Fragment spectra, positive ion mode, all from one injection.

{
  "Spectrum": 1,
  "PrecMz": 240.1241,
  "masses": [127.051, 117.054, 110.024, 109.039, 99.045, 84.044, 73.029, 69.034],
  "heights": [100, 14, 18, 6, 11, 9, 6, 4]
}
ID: Fragments with one fitting formula: 117.054 C5H9O3+, 73.029 C3H5O2+. RT 85 s.

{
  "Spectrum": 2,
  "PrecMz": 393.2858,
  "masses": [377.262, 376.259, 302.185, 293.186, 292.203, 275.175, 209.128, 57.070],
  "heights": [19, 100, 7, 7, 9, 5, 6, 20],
  "ann": ["", "C21H34N3O3+ loss of NH3", "", "C16H25N2O3+ loss of C5H12N2", "C16H26N3O2+ loss of C5H11NO", "C16H23N2O2+ loss of C5H14N2O", "C11H17N2O2+ loss of C10H20N2O", "C4H9+"]
}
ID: [M+NH4]+ of C21H33N3O3; best candidate, uncertain: CC(C)(C)C(=O)Nc1cc(NC(=O)C(C)(C)C)cc(NC(=O)C(C)(C)C)c1. Class: Benzene and substituted derivatives. (p = 0.66). RT 775 s.
Ranked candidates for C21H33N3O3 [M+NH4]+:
CC(C)(C)C(=O)Nc1cc(NC(=O)C(C)(C)C)cc(NC(=O)C(C)(C)C)c1, p=0.66
N-[3,5-bis(2-methylbutanoylamino)phenyl]-2-methylbutanamide, CCC(C)C(=O)Nc1cc(NC(=O)C(C)CC)cc(NC(=O)C(C)CC)c1, p=0.05
not listed, p=0.29

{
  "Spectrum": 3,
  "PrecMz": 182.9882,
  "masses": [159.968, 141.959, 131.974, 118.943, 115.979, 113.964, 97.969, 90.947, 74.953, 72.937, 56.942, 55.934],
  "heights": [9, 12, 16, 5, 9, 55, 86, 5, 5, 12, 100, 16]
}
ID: Likely inorganic or metal-containing ion. (p = 0.80). RT 1540 s.

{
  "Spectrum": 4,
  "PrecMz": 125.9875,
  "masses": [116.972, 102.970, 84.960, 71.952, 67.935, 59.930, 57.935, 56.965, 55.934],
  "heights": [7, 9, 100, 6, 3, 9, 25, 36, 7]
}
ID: Likely inorganic or metal-containing ion. (p = 0.80). RT 1478 s.

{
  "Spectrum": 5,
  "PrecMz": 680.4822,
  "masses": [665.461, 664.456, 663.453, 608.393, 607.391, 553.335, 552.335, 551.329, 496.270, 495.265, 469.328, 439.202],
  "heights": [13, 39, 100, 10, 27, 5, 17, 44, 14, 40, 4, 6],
  "ann": ["", "", "C42H64O4P+ loss of NH3", "", "C38H56O4P+ loss of C4H11N", "", "", "C34H48O4P+ loss of C8H19N", "", "C30H40O4P+ loss of C12H27N", "", "C26H32O4P+"]
}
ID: Best ion formula, uncertain: C42H67NO4P+. Class: Organic phosphoric acids and derivatives. (p = 0.86). RT 1414 s.

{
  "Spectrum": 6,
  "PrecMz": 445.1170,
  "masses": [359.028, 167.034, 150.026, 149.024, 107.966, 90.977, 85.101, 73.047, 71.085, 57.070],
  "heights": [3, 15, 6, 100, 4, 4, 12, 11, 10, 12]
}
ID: Likely metal adduct ion. (p = 0.52). RT 1372 s.

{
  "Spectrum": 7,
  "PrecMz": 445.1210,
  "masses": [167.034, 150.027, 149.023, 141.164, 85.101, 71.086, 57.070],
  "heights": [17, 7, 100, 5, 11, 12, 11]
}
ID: Likely metal adduct ion. (p = 0.52). RT 1366 s.

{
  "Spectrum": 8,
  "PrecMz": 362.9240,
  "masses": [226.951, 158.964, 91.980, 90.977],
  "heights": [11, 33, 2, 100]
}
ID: Likely inorganic or metal-containing ion. (p = 0.80). RT 1461 s.

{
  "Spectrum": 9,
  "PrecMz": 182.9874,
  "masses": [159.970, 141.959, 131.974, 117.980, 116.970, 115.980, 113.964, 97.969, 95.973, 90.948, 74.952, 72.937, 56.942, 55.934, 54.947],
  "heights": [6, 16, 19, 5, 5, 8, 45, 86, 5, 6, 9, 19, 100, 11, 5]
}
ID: Likely inorganic or metal-containing ion. (p = 0.80). RT 1552 s.

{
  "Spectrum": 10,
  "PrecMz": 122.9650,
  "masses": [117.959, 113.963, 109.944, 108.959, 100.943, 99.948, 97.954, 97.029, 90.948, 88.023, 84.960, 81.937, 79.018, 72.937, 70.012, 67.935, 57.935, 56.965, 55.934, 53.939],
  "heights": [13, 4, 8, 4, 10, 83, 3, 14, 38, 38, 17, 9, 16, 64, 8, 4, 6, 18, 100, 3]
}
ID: Likely iron adduct ion: FeC3H3N2+. (p = 0.97). RT 1487 s.

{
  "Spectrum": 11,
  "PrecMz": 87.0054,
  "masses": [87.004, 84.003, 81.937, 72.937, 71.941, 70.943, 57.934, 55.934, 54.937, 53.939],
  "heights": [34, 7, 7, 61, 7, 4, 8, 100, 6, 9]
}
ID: Likely inorganic or metal-containing ion. (p = 0.80). RT 1484 s.

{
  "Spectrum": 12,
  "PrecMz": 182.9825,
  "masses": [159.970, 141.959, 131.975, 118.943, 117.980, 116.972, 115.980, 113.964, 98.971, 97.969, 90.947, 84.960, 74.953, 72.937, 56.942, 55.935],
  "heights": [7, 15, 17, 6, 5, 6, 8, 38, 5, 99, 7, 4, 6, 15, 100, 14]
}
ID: Likely inorganic or metal-containing ion. (p = 0.80). RT 1582 s.

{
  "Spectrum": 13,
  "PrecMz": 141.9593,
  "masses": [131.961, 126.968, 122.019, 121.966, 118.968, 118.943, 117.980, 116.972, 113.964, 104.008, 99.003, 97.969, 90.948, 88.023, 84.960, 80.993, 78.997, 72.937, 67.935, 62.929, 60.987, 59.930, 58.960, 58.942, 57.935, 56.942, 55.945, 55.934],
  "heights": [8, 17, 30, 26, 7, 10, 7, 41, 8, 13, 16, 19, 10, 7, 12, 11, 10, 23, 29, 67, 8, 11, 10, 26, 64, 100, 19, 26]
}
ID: Likely inorganic or metal-containing ion. (p = 0.80). RT 1479 s.

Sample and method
Mass spectrometer: impact II
Study design: Comparison of full-scan, data-dependent and data-independent acquisition modes in untargeted LC-MS metabolomics. A standard mixture of 134 endogenous metabolites and a human urine sample were analysed at high and low amounts. These runs are reversed-phase positive mode DDA.
Method: reversed-phase, positive mode
Material: standard mixture of 134 endogenous metabolites
Run type: standard
Dose: High concentration
Title: MetaboLights MTBLS1572 - GNPS Comparison of Full-Scan, Data-Dependent, and Data-Independent Acquisition Modes in Liquid Chromatography-Mass Spectrometry Based Untargeted Metabolomics.
MassIVE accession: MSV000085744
